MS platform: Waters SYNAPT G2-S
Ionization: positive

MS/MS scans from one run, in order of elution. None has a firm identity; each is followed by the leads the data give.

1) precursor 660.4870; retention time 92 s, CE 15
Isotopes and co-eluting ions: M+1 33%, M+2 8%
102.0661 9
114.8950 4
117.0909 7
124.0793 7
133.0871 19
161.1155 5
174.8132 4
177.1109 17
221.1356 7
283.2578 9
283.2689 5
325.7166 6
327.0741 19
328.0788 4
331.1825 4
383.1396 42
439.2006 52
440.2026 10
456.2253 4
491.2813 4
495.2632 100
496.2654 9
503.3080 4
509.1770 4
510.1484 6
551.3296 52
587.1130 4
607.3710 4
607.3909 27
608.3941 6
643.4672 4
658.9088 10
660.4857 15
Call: Ion formula C32H70NO12+; adduct and structure open. A better scan would help confirm this. Much of the strong signal is not assigned to this ion.

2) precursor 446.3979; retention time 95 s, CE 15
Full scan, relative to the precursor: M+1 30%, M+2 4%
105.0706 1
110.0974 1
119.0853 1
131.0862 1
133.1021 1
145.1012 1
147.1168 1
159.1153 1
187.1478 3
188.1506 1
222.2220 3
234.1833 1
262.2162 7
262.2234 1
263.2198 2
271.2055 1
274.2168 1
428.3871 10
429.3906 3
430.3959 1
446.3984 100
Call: Ion formula probably C29H52NO2+. A better scan would help confirm this.

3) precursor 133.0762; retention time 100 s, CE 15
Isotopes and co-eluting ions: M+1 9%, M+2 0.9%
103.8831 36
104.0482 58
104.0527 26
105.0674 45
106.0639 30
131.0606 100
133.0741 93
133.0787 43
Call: Ion formula C8H9N2+; adduct and structure open. A better scan would help confirm this.
